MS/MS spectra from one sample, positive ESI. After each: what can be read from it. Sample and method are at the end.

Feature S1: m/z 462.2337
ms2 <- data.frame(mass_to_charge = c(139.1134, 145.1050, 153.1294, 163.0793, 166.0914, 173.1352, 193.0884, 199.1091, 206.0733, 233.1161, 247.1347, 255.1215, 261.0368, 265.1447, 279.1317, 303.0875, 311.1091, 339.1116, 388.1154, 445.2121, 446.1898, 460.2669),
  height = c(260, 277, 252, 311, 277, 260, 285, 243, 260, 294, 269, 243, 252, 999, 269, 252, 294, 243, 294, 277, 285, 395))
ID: Ion formula probably C21H36NO10+. This scan alone may not settle the call. RT = 153 s

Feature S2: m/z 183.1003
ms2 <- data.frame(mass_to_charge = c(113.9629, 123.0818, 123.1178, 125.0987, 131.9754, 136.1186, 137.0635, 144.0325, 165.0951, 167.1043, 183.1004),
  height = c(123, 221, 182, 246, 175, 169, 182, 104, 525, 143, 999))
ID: Ion formula probably C10H15O3+. This scan alone may not settle the call. RT = 154 s

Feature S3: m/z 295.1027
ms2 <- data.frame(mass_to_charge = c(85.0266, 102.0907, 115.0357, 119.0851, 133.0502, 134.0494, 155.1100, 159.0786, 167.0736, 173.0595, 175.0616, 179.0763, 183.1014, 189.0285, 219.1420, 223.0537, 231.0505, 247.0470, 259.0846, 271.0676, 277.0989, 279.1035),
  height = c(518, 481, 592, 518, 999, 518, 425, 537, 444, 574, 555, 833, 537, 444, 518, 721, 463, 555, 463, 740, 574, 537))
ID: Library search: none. No confident formula. Neutral losses: C6H10O5 to 133.0502. RT = 155 s

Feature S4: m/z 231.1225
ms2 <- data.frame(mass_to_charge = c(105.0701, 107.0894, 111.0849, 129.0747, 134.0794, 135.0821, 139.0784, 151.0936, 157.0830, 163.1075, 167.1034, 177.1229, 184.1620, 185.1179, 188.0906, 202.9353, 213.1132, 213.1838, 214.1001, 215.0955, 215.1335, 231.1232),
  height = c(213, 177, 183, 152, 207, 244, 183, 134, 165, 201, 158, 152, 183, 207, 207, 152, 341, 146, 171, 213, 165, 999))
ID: Ion formula probably C11H19O5+. Some main peaks are unassigned, so the spectrum may be mixed. RT = 158 s

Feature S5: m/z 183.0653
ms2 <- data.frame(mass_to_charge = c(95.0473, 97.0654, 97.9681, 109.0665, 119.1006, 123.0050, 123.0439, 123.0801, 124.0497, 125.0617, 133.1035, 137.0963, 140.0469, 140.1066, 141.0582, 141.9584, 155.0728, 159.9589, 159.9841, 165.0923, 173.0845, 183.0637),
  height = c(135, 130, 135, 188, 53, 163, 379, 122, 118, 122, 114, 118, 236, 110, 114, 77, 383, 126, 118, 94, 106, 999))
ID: The ion is C9H11O4+. RT = 158 s

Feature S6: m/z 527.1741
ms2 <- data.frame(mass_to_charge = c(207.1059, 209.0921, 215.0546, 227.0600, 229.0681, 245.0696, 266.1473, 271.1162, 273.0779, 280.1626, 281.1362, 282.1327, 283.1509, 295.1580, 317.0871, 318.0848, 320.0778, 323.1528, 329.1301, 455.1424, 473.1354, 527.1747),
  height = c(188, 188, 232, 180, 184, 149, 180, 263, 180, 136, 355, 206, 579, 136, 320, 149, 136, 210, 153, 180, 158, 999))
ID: Ion formula probably C24H31O13+. This scan alone may not settle the call. (p = 0.71). RT = 158 s.
Peaks:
  215.0546 C9H11O6+
  229.0681 C10H13O6+
  271.1162 C13H19O6+
  273.0779 C15H13O5+
  281.1362 C15H21O5+
  317.0871 C13H17O9+
  323.1528 C17H23O6+
  527.1747 precursor

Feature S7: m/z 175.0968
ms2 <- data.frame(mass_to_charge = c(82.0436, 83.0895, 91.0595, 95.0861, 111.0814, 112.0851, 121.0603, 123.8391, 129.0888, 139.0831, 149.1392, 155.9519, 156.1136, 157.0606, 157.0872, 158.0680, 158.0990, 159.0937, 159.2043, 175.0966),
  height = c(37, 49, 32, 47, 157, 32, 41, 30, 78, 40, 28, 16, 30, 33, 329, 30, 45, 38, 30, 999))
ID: Ion C8H15O4+, likely [M+H]+ of C8H14O4; structure open. (p = 0.86). RT = 159 s.
Peaks:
  95.0861 C7H11+
  111.0814 C7H11O+
  157.0872 C8H13O3+
  175.0966 precursor

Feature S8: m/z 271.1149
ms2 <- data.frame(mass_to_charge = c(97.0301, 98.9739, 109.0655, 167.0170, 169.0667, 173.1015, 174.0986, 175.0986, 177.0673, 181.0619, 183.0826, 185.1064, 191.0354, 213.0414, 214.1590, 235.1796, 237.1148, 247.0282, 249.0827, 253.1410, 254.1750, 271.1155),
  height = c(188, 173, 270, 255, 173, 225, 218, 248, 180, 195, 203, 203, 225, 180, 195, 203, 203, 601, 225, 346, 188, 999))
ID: The ion is C11H20NaO6+. This ion alone may not settle the call. Some main peaks are unassigned, so the spectrum may be mixed. RT = 159 s

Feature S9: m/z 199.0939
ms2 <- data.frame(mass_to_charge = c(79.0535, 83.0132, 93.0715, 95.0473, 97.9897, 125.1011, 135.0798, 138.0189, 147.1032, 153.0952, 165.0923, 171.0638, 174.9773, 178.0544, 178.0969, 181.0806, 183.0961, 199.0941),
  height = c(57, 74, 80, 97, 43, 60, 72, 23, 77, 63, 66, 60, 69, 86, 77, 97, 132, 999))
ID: The ion is C8H16NaO4+. This ion alone may not settle the call. RT = 160 s

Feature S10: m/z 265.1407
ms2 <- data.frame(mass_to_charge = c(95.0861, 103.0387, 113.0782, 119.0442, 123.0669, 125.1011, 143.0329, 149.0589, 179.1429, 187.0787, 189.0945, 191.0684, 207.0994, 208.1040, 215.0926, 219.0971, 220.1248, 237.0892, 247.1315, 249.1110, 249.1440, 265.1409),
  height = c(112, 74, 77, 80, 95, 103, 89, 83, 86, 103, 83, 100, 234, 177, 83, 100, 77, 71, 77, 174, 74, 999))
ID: Ion formula probably C15H21O4+. This scan alone may not settle the call. RT = 160 s

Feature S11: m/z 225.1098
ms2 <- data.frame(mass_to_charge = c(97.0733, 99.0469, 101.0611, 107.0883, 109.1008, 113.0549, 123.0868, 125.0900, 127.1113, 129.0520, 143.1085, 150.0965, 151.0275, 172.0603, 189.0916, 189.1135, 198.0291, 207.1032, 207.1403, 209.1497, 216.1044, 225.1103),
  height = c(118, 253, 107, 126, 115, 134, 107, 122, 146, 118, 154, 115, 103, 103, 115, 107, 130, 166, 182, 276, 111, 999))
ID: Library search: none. No confident formula. Fragments with one fitting formula: 143.1085 C8H15O2+. RT = 161 s

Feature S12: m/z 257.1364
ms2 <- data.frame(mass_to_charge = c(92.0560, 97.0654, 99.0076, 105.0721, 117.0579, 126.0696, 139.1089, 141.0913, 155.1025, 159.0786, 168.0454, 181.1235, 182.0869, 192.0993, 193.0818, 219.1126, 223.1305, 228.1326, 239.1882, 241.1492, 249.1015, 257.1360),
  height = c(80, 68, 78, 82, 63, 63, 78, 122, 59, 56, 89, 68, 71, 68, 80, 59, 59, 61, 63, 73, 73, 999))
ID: Ion formula probably C11H22NaO5+. This ion alone may not settle the call. RT = 161 s

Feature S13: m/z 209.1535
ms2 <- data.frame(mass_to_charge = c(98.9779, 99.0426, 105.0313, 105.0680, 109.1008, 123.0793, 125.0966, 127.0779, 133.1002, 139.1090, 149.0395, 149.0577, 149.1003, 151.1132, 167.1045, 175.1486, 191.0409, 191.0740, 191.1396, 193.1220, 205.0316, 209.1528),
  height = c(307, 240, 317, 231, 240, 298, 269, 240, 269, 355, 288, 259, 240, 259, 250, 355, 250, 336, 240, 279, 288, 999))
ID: Ion formula probably C13H21O2+. RT = 162 s

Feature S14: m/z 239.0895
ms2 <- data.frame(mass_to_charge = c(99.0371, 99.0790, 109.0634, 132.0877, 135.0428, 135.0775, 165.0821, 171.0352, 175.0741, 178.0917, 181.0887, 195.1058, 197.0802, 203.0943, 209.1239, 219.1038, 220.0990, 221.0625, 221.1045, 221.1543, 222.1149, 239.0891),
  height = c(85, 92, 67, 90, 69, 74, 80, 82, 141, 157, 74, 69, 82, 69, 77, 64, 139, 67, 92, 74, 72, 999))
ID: Ion formula probably C10H16NaO5+. This ion alone may not settle the call. RT = 164 s

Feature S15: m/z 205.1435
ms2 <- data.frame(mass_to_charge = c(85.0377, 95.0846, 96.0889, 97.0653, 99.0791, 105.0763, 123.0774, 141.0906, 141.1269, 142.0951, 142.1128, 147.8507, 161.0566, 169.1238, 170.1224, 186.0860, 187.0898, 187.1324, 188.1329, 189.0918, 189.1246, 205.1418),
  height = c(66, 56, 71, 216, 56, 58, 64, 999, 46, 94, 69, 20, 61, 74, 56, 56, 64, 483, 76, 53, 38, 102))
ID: Ion C10H21O4+, likely [M+H]+ of C10H20O4; structure open. This scan alone may not settle the call. (p = 0.91). RT = 165 s.
Peaks:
  95.0846 C7H11+
  97.0653 C6H9O+
  99.0791 C6H11O+
  141.0906 C8H13O2+
  141.1269 C9H17O+
  169.1238 C10H17O2+
  187.1324 C10H19O3+
  205.1418 precursor

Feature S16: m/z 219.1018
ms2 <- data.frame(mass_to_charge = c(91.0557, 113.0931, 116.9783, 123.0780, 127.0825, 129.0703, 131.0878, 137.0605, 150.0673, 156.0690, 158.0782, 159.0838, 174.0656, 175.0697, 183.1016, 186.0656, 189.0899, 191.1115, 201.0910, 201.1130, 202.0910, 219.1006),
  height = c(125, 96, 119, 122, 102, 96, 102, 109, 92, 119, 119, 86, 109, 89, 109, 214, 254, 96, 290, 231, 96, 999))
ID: The ion is C13H15O3+. RT = 165 s

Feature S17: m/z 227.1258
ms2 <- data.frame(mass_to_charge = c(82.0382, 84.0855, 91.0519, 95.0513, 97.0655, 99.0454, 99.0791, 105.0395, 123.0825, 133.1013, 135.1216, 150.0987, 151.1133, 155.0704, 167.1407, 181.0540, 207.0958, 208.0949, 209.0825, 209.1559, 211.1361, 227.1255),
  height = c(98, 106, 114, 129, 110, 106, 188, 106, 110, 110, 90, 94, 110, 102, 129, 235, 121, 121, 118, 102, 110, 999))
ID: Ion formula probably C10H20NaO4+. This ion alone may not settle the call. RT = 165 s

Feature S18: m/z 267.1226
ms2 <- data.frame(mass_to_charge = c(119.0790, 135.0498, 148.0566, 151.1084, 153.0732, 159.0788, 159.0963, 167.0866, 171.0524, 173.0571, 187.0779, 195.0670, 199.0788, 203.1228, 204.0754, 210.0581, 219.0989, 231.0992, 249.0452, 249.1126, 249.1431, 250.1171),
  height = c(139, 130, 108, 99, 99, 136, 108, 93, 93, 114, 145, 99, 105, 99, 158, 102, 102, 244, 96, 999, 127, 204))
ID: Ion formula probably C14H19O5+. RT = 165 s

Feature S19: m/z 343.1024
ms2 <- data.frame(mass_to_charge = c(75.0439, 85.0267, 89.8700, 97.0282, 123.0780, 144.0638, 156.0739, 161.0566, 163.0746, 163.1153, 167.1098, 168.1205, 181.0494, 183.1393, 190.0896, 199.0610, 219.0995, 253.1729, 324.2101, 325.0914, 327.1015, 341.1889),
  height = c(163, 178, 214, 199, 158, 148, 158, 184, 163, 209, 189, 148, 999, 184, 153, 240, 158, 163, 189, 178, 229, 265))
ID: Ion formula probably C15H19O9+. Some main peaks are unassigned, so the spectrum may be mixed. RT = 165 s

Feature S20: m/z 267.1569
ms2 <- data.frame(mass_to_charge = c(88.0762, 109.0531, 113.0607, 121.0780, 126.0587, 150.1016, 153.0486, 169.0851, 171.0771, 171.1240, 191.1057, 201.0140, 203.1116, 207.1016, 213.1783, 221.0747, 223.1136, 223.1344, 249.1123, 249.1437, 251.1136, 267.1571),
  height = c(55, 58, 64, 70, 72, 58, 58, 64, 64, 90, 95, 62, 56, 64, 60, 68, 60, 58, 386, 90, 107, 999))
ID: Ion formula probably C15H23O4+. This scan alone may not settle the call. RT = 166 s

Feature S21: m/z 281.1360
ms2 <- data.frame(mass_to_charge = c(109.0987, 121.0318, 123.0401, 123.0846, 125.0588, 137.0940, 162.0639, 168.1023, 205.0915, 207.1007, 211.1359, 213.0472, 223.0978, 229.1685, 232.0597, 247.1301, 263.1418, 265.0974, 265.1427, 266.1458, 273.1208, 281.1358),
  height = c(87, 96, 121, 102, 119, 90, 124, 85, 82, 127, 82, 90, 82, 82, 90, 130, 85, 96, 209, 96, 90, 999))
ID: Ion formula probably C15H21O5+. This scan alone may not settle the call. RT = 167 s

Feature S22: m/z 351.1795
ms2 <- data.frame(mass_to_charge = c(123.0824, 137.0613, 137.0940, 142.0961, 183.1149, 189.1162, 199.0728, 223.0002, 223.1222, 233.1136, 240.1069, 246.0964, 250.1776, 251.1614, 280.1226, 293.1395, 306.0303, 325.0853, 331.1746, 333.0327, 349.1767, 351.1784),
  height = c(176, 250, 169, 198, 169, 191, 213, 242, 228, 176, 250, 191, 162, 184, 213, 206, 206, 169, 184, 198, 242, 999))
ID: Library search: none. No confident formula. Neutral losses: HF to 331.1746. Fragments with one fitting formula: 123.0824 C8H11O+. RT = 168 s

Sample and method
MS platform: maXis
Run type: blank
Method: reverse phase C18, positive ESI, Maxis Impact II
Dataset: Lululemon clothes study
Tags: clothes, beauty
MassIVE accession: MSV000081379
